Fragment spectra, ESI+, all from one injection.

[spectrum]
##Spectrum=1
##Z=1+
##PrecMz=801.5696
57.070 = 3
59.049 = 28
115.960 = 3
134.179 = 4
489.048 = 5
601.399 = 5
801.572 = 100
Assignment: Tentatively CCCCCCCCCCCCCCCC(=O)OCCOCCOCCOCCOCCOCCOCCOCCOCCOC(=O)CCCCCCC or a related isomer (C42H82O12, [M+Na]+). This ion alone may not settle the call. It comes off at 554 s.
Peak assignments: 57.070 = C4H9+; 59.049 = C3H7O+; 801.572 = C42H82NaO12+ precursor

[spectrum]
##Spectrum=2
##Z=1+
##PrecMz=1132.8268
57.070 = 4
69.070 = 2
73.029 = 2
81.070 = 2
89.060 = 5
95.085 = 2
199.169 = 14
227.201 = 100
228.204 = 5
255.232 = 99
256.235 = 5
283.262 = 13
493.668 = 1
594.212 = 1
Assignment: Tentative composition C58H118NO19+. It comes off at 563 s.
Ranked candidates for C58H114O19 [M+NH4]+: CCCCCCCCCCCCCC(=O)OCCOCCOCCOCCOCCOCCOCCOCCOCCOCCOCCOCCOCCOCCOCCOCCOC(=O)CCCCCCCCCCC (in silico): 0.16; something else: 0.84
Peak assignments: 57.070 = C4H9+; 89.060 = C4H9O2+; 199.169 = C12H23O2+; 227.201 = C14H27O2+; 255.232 = C16H31O2+; 283.262 = C18H35O2+

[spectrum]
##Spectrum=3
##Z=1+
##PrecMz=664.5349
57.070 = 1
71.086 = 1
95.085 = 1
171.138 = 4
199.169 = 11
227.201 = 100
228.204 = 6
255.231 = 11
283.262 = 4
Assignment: Tentatively CCCCCCCCCCCCCCCC(=O)OCCOCCOCCOCCOCCOCCOC(=O)CCCCCCC or a related isomer (C36H70O9, [M+NH4]+). It comes off at 564 s.
Ranked candidates for C36H70O9 [M+NH4]+: CCCCCCCCCCCCCCCC(=O)OCCOCCOCCOCCOCCOCCOC(=O)CCCCCCC: 0.29; CCCCCCCCCCCC(=O)OCCOCCOCCOCCOCCOCCOC(=O)CCCCCCCCCCC: 0.28; CCCCCCCCCCCCCC(=O)OCCOCCOCCOCCOCCOCCOC(=O)CCCCCCCCC (in silico): 0.04; something else: 0.39
Peak assignments: 171.138 = C10H19O2+; 199.169 = C12H23O2+; 227.201 = C14H27O2+; 255.231 = C16H31O2+; 283.262 = C18H35O2+

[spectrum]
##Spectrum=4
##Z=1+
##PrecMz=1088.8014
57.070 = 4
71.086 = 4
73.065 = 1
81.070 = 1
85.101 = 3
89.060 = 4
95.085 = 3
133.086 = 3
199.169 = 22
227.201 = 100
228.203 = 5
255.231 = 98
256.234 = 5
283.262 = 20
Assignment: Tentative composition C56H114NO18+. It comes off at 565 s.
Ranked candidates for C56H110O18 [M+NH4]+: CCCCCCCCCCCCCC(=O)OCCOCCOCCOCCOCCOCCOCCOCCOCCOCCOCCOCCOCCOCCOCCOC(=O)CCCCCCCCCCC (in silico): 0.18; something else: 0.82
Peak assignments: 57.070 = C4H9+; 71.086 = C5H11+; 89.060 = C4H9O2+; 199.169 = C12H23O2+; 227.201 = C14H27O2+; 255.231 = C16H31O2+; 283.262 = C18H35O2+

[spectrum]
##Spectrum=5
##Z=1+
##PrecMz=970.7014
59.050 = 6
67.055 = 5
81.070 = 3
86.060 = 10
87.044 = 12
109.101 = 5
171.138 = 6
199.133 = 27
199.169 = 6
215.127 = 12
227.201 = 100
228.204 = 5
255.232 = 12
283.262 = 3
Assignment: Small ions: 171.138 C10H19O2+, 109.101 C8H13+, 87.044 C4H7O2+, 86.060 C4H8NO+, 59.050 C3H7O+. It comes off at 565 s.

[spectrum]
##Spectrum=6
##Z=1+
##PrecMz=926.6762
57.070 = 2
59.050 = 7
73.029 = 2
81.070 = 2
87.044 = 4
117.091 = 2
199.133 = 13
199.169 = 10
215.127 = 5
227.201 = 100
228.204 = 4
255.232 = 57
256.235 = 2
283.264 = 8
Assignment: Tentative composition C48H96NO15+. It comes off at 566 s.
Peak assignments: 59.050 = C3H7O+; 87.044 = C4H7O2+; 199.133 = C11H19O3+; 199.169 = C12H23O2+; 215.127 = C11H19O4+; 227.201 = C14H27O2+; 255.232 = C16H31O2+; 283.264 = C18H35O2+

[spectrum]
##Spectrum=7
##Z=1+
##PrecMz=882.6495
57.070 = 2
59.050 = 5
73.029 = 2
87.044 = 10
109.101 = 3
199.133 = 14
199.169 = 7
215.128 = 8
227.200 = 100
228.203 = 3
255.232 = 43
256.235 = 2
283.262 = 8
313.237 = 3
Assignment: Small ions: 87.044 C4H7O2+, 59.050 C3H7O+. It comes off at 568 s.

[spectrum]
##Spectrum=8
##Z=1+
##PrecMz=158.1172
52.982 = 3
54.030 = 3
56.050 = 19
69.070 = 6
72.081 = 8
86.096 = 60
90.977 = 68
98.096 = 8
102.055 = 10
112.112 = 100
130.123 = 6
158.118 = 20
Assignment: Ion C8H16NO2+, likely [M+H]+ of C8H15NO2; structure open. Likely class: Carboxylic acids and derivatives. It comes off at 568 s.
Ranked candidates for C8H15NO2 [M+H]+: 2-(ethenylamino)-4-methylpentanoic acid, C=CNC(CC(C)C)C(=O)O: 0.07; 2-methyl-4-(2-methylpropyl)-1,3-oxazolidin-5-one, CC(C)CC1NC(C)OC1=O: 0.07; something else: 0.86
Peak assignments: 56.050 = C3H6N+; 69.070 = C5H9+; 72.081 = C4H10N+; 86.096 = C5H12N+; 98.096 = C6H12N+; 102.055 = C4H8NO2+; 112.112 = C7H14N+; 130.123 = C7H16NO+; 158.118 = C8H16NO2+ precursor

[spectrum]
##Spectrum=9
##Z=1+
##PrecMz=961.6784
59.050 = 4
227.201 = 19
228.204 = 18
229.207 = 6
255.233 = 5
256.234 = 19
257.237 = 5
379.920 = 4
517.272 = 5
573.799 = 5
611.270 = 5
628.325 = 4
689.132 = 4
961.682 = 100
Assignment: Tentative composition C50H98NaO15+. This ion alone may not settle the call. It comes off at 569 s.

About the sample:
Sample origin: Homo sapiens
Instrument: Q Exactive
Study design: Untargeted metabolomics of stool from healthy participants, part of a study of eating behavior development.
Sample metadata: method: C18 RP-UHPLC, Q Exactive, positive mode; material: stool; clinical group: healthy; extract: ethanol-water (9:1)
Data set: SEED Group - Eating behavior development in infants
